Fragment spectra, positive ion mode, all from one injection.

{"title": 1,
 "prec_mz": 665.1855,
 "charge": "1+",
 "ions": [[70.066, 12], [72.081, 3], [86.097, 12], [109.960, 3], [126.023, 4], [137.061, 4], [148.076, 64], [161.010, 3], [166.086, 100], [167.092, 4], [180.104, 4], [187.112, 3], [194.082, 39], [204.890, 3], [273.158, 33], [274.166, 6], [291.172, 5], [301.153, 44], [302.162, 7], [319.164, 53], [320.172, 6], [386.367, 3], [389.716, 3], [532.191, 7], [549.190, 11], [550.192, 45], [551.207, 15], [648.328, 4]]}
Small ions: 86.097 C5H12N+, 70.066 C4H8N+. It comes off at 183 s.

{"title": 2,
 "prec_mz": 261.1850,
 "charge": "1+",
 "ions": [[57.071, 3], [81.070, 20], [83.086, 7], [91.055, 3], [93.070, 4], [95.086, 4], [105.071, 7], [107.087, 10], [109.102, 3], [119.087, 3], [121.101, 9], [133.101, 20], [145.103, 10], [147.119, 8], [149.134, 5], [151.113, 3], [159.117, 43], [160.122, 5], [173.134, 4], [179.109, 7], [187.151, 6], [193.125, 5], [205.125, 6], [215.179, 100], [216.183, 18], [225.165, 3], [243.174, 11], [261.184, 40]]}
C17H25O2+; most likely C17H24O2 as [M+H]+. No structure assigned. It comes off at 204 s.
Peak assignments: 81.070 C6H9+ | 83.086 C6H11+ | 105.071 C8H9+ | 121.101 C9H13+ | 133.101 C10H13+ | 159.117 C12H15+ | 173.134 C13H17+ loss of C4H8O2 | 215.179 C16H23+ loss of CH2O2 | 243.174 C17H23O+ loss of H2O | 261.184 precursor

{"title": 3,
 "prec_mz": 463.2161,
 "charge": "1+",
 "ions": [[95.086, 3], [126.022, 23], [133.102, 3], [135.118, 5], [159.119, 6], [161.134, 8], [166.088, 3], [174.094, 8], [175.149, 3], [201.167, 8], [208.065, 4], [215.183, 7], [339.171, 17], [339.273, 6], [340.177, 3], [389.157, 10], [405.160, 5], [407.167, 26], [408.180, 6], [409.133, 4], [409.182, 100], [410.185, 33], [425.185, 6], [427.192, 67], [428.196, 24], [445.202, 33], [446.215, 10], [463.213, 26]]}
Formula candidates: C26H28FN4O3+ 0.25; C23H29F2N4O4+ 0.11. It comes off at 264 s.

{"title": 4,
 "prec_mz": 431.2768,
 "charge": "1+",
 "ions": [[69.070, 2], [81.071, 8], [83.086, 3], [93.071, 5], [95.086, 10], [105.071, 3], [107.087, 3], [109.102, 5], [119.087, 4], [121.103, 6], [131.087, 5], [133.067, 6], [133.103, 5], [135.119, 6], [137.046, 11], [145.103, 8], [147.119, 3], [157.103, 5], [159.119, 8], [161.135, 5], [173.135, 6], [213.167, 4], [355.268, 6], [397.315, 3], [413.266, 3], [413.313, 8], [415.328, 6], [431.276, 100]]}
Tentative composition C24H40NaO5+. This scan alone may not settle the call. It comes off at 275 s.

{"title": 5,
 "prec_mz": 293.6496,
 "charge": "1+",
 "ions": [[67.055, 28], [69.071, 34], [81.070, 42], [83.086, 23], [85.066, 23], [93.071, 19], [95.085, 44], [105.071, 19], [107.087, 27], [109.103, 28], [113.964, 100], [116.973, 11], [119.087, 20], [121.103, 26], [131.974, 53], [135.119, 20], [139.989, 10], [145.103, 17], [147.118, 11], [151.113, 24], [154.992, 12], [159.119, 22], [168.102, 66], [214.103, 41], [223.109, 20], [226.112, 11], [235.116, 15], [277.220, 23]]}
Small ions: 93.071 C7H9+, 85.066 C5H9O+, 83.086 C6H11+, 81.070 C6H9+, 69.071 C5H9+, 67.055 C5H7+. It comes off at 276 s.

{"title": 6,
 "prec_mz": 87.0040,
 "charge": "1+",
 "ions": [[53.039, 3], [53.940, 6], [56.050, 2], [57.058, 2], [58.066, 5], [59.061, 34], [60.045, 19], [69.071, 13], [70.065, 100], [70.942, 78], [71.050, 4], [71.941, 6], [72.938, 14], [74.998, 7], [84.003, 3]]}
No confident match or formula. It comes off at 320 s.

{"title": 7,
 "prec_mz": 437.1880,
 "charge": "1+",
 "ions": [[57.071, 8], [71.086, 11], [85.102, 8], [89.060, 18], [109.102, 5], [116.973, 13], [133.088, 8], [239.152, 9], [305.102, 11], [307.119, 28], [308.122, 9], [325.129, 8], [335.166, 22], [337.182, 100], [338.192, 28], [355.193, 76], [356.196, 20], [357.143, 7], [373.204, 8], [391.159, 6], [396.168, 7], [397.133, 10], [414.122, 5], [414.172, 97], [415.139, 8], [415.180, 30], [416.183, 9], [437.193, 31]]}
Small ions: 89.060 C4H9O2+, 85.102 C6H13+, 71.086 C5H11+, 57.071 C4H9+. Commonly read as 89.060 (polyethylene glycol unit), though other structures fit. It comes off at 329 s.

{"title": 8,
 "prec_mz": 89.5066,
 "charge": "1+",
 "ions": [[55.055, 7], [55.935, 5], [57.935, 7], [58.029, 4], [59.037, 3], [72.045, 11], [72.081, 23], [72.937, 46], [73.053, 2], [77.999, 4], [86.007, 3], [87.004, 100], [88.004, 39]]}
No confident match or formula. It comes off at 377 s.

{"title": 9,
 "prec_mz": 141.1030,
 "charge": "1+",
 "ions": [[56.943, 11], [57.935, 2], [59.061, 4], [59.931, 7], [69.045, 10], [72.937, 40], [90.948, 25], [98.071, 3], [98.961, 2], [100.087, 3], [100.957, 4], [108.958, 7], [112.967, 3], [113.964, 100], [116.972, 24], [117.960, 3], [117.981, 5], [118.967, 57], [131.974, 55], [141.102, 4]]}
Tentative composition C7H13N2O+. Much of the strong signal is not assigned to this ion. It comes off at 466 s.

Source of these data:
Species: Mus musculus
Instrument: Q-Exactive
Preparation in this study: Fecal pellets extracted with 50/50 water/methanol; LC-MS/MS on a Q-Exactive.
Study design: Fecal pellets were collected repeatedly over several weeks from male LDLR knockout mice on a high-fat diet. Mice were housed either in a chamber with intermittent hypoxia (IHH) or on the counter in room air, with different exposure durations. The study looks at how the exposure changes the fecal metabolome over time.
Time: collection 8
Genotype: LDLR knockout
Setting: On counter
Extract: 50/50 water/methanol
Treatment: room air control
Medium: high-fat diet
Material: feces
Dose: 8 weeks
Latitude and longitude as deposited: 32.84 N, 117.26 W
Cage: 4
Data set: Mouse Fecal Metabolites
Keywords: Mouse, Fecal, Feces
